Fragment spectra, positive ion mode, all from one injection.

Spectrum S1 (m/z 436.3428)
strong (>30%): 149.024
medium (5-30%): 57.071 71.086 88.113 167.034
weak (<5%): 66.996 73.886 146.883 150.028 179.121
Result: Ion C26H46NO4+, likely [M+NH4]+ of C26H42O4; structure open. (p = 0.93). RT 664 s.
Candidates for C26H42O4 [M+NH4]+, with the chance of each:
Dinonyl phthalate, CCCCCCCCCOC(=O)c1ccccc1C(=O)OCCCCCCCCC: 11%
Octyl decyl phthalate, CCCCCCCCCCOC(=O)c1ccccc1C(=O)OCCCCCCCC: 5%
1-O-heptyl 2-O-undecyl benzene-1,2-dicarboxylate, CCCCCCCCCCCOC(=O)c1ccccc1C(=O)OCCCCCCC: 4%
bis(2-ethylheptyl) benzene-1,2-dicarboxylate, CCCCCC(CC)COC(=O)c1ccccc1C(=O)OCC(CC)CCCCC: 3%
something else: 77%
Fragment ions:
167.034: C8H7O4+
149.024: C8H5O3+
71.086: C5H11+
57.071: C4H9+

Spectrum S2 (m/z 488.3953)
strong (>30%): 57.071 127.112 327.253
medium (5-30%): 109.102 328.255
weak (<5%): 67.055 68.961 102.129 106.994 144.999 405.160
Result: Tentative composition C27H54NO6+. RT 669 s.
Fragment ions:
327.253: C19H35O4+ (loss of C8H19NO2)
127.112: C8H15O+
109.102: C8H13+
67.055: C5H7+
57.071: C4H9+

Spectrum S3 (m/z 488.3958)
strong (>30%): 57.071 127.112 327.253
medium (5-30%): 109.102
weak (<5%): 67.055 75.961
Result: Tentative composition C27H54NO6+. RT 714 s.
Fragment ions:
327.253: C19H35O4+ (loss of C8H19NO2)
127.112: C8H15O+
109.102: C8H13+
67.055: C5H7+
57.071: C4H9+

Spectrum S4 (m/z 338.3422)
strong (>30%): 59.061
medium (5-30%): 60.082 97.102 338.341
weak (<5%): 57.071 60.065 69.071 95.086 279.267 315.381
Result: Tentative composition C22H44NO+. The call may need more than this one scan. Much of the strong signal is not assigned to this ion. RT 724 s.

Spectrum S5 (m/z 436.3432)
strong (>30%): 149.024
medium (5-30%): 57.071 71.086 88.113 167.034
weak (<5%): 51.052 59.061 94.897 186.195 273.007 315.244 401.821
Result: Ion C26H46NO4+, likely [M+NH4]+ of C26H42O4; structure open. (p = 0.92). RT 710 s.
Candidates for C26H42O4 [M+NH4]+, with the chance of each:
Dinonyl phthalate, CCCCCCCCCOC(=O)c1ccccc1C(=O)OCCCCCCCCC: 11%
Octyl decyl phthalate, CCCCCCCCCCOC(=O)c1ccccc1C(=O)OCCCCCCCC: 5%
1-O-heptyl 2-O-undecyl benzene-1,2-dicarboxylate, CCCCCCCCCCCOC(=O)c1ccccc1C(=O)OCCCCCCC: 4%
bis(2-ethylheptyl) benzene-1,2-dicarboxylate, CCCCCC(CC)COC(=O)c1ccccc1C(=O)OCC(CC)CCCCC: 3%
something else: 77%
Fragment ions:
167.034: C8H7O4+
149.024: C8H5O3+
71.086: C5H11+
57.071: C4H9+

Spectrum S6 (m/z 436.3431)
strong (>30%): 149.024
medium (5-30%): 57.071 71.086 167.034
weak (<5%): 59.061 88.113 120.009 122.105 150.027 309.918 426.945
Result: Ion C26H46NO4+, likely [M+NH4]+ of C26H42O4; structure open. (p = 0.92). RT 701 s.
Candidates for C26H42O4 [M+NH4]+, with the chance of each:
Dinonyl phthalate, CCCCCCCCCOC(=O)c1ccccc1C(=O)OCCCCCCCCC: 11%
Octyl decyl phthalate, CCCCCCCCCCOC(=O)c1ccccc1C(=O)OCCCCCCCC: 5%
1-O-heptyl 2-O-undecyl benzene-1,2-dicarboxylate, CCCCCCCCCCCOC(=O)c1ccccc1C(=O)OCCCCCCC: 4%
bis(2-ethylheptyl) benzene-1,2-dicarboxylate, CCCCCC(CC)COC(=O)c1ccccc1C(=O)OCC(CC)CCCCC: 3%
something else: 77%
Fragment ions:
167.034: C8H7O4+
149.024: C8H5O3+
71.086: C5H11+
57.071: C4H9+

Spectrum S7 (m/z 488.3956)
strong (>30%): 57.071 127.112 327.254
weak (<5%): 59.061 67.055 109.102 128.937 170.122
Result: Tentative composition C27H54NO6+. RT 697 s.
Fragment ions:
327.254: C19H35O4+ (loss of C8H19NO2)
127.112: C8H15O+
109.102: C8H13+
57.071: C4H9+

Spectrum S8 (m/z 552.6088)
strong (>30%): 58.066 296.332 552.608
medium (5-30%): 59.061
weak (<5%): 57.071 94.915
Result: Tentative composition C37H78NO+. (p = 0.79). RT 675 s.
Fragment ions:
552.608: precursor
296.332: C20H42N+
58.066: C3H8N+
57.071: C4H9+

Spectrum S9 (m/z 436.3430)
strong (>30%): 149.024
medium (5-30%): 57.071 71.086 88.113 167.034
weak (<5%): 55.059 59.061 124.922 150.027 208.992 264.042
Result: Ion C26H46NO4+, likely [M+NH4]+ of C26H42O4; structure open. Likely class: Benzene and substituted derivatives. (p = 0.92). RT 728 s.
Candidates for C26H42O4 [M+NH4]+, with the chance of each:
Dinonyl phthalate, CCCCCCCCCOC(=O)c1ccccc1C(=O)OCCCCCCCCC: 11%
Octyl decyl phthalate, CCCCCCCCCCOC(=O)c1ccccc1C(=O)OCCCCCCCC: 5%
1-O-heptyl 2-O-undecyl benzene-1,2-dicarboxylate, CCCCCCCCCCCOC(=O)c1ccccc1C(=O)OCCCCCCC: 4%
bis(2-ethylheptyl) benzene-1,2-dicarboxylate, CCCCCC(CC)COC(=O)c1ccccc1C(=O)OCC(CC)CCCCC: 3%
something else: 77%
Fragment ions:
167.034: C8H7O4+
149.024: C8H5O3+
71.086: C5H11+
57.071: C4H9+

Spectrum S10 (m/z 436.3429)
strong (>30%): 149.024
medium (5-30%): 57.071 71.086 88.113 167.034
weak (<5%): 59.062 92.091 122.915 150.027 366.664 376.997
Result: Ion C26H46NO4+, likely [M+NH4]+ of C26H42O4; structure open. (p = 0.92). RT 674 s.
Candidates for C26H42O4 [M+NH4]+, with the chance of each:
Dinonyl phthalate, CCCCCCCCCOC(=O)c1ccccc1C(=O)OCCCCCCCCC: 11%
Octyl decyl phthalate, CCCCCCCCCCOC(=O)c1ccccc1C(=O)OCCCCCCCC: 5%
1-O-heptyl 2-O-undecyl benzene-1,2-dicarboxylate, CCCCCCCCCCCOC(=O)c1ccccc1C(=O)OCCCCCCC: 4%
bis(2-ethylheptyl) benzene-1,2-dicarboxylate, CCCCCC(CC)COC(=O)c1ccccc1C(=O)OCC(CC)CCCCC: 3%
something else: 77%
Fragment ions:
167.034: C8H7O4+
149.024: C8H5O3+
71.086: C5H11+
57.071: C4H9+

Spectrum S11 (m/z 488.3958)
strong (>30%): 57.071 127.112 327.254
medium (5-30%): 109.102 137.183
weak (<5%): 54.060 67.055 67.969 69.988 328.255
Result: Tentative composition C27H54NO6+. RT 706 s.
Fragment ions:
327.254: C19H35O4+ (loss of C8H19NO2)
127.112: C8H15O+
109.102: C8H13+
67.055: C5H7+
57.071: C4H9+

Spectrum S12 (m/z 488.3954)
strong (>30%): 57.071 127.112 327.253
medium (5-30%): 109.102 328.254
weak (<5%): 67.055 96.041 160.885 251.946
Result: Tentative composition C27H54NO6+. RT 687 s.
Fragment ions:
327.253: C19H35O4+ (loss of C8H19NO2)
127.112: C8H15O+
109.102: C8H13+
57.071: C4H9+

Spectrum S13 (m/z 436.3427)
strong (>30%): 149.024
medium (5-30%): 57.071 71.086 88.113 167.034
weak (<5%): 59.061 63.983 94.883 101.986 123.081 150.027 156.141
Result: Ion C26H46NO4+, likely [M+NH4]+ of C26H42O4; structure open. (p = 0.92). RT 683 s.
Candidates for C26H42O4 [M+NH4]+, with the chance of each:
Dinonyl phthalate, CCCCCCCCCOC(=O)c1ccccc1C(=O)OCCCCCCCCC: 11%
Octyl decyl phthalate, CCCCCCCCCCOC(=O)c1ccccc1C(=O)OCCCCCCCC: 5%
1-O-heptyl 2-O-undecyl benzene-1,2-dicarboxylate, CCCCCCCCCCCOC(=O)c1ccccc1C(=O)OCCCCCCC: 4%
bis(2-ethylheptyl) benzene-1,2-dicarboxylate, CCCCCC(CC)COC(=O)c1ccccc1C(=O)OCC(CC)CCCCC: 3%
something else: 77%
Fragment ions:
167.034: C8H7O4+
149.024: C8H5O3+
71.086: C5H11+
57.071: C4H9+

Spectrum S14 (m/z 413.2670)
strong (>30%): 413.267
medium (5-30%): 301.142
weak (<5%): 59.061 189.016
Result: Ion C24H38NaO4+, likely [M+Na]+ of C24H38O4; structure open. (p = 0.77). RT 731 s.
Candidates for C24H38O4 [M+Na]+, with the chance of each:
Dioctyl Phthalate, CCCCCCCCOC(=O)c1ccccc1C(=O)OCCCCCCCC: 30%
Diisooctyl phthalate, CC(C)CCCCCOC(=O)c1ccccc1C(=O)OCCCCCC(C)C: 18%
CCCCCCC(C)OC(=O)c1ccccc1C(=O)OC(C)CCCCCC: 6%
something else: 46%
Fragment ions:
413.267: precursor
301.142: C16H22NaO4+ (loss of C8H16)
189.016: C8H6NaO4+

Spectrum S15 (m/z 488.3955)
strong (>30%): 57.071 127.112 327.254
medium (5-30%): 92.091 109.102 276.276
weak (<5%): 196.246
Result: Tentative composition C27H54NO6+. RT 678 s.
Fragment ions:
327.254: C19H35O4+ (loss of C8H19NO2)
127.112: C8H15O+
109.102: C8H13+
57.071: C4H9+

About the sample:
Sample origin: Homo sapiens
Study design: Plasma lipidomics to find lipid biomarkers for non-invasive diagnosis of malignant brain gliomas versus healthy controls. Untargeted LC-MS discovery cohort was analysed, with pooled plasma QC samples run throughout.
Material: plasma
Method: positive mode (ESI+)
Extract: chloroform/methanol (2:1)
Project: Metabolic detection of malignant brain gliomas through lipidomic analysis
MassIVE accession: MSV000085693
